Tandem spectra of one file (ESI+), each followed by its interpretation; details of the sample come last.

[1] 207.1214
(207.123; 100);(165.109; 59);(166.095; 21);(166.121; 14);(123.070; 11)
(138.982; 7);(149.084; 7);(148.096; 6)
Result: Best ion formula, uncertain: C8H16N4NaO+. Another ion of the same compound would help confirm this. Observed at 9.2 min.

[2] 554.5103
(264.269; 100) C18H34N+;(536.500; 50) C34H66NO3+;(252.267; 32) C17H34N+;(551.636; 19);(265.267; 17)
(247.244; 12);(139.040; 11) C7H7O3+;(253.275; 10);(273.138; 9);(508.489; 9)
(211.203; 8);(255.211; 8) C19H27+;(250.251; 8);(236.233; 8);(533.513; 8)
(518.518; 7);(266.256; 7);(506.485; 7);(520.503; 7);(537.514; 6)
(298.351; 6);(536.420; 6);(121.102; 6);(552.357; 6);(366.891; 6)
(490.503; 6);(339.309; 5);(175.109; 5)
Result: Probably Cer 34:1;O3, C34H67NO4, as [M+H]+. (p = 0.75). Observed at 9.3 min.

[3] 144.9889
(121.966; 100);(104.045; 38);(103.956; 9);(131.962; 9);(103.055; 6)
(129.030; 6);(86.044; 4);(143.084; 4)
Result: Reads as inorganic or metal-containing ion. (p = 0.80). Observed at 9.3 min.

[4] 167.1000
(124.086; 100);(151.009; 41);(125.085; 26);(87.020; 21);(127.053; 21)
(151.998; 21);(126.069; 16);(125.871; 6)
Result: Best ion formula, uncertain: C8H12N3O+. The selected precursor is its M+1 isotope peak. Observed at 9.3 min.

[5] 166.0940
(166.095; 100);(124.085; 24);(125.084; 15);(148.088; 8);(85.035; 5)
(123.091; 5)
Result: Best ion formula, uncertain: C6H13N3NaO+. This scan alone may not settle the call. Observed at 9.3 min.

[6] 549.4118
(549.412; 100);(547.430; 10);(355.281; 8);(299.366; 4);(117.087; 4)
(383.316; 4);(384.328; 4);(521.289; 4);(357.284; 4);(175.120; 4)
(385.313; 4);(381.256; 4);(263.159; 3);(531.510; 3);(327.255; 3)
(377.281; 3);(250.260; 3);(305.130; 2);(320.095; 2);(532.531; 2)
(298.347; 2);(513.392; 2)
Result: Best ion formula, uncertain: C31H58NaO6+. This scan alone may not settle the call. Observed at 9.4 min.

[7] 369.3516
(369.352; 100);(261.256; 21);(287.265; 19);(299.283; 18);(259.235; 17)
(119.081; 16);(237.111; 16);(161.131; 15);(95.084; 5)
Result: Best ion formula, uncertain: C27H45+. This scan alone may not settle the call. Observed at 9.4 min.

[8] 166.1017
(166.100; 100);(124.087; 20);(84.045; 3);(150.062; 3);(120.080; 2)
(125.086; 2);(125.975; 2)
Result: Unassigned. Observed at 9.4 min.

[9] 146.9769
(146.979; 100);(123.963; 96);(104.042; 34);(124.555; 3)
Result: Reads as inorganic or metal-containing ion. (p = 0.80). Observed at 9.6 min.

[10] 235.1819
(235.180; 100) C14H23N2O+ precursor;(86.096; 16) C5H12N+;(168.037; 3);(208.061; 2);(152.008; 2)
Result: Likely formula C14H22N2O ([M+H]+, ion C14H23N2O+). This scan alone may not settle the call. (p = 0.82). Observed at 9.6 min.

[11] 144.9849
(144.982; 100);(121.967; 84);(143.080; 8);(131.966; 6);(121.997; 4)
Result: Reads as inorganic or metal-containing ion. This scan alone may not settle the call. (p = 0.64). Observed at 9.7 min.

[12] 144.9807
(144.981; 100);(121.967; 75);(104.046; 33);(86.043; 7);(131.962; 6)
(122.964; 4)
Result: Best ion formula, uncertain: C2H7ClO3P+. This scan alone may not settle the call. Much of the strong signal is not assigned to this ion. Observed at 9.8 min.

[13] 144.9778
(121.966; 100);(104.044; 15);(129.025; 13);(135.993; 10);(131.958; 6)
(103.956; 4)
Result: Reads as inorganic or metal-containing ion. This scan alone may not settle the call. (p = 0.60). Observed at 9.9 min.

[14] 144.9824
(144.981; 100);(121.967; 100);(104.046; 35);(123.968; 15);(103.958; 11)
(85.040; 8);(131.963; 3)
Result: Reads as inorganic or metal-containing ion. (p = 0.80). Observed at 9.9 min.

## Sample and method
Organism or sample type: Homo sapiens
MS platform: maXis
Preparation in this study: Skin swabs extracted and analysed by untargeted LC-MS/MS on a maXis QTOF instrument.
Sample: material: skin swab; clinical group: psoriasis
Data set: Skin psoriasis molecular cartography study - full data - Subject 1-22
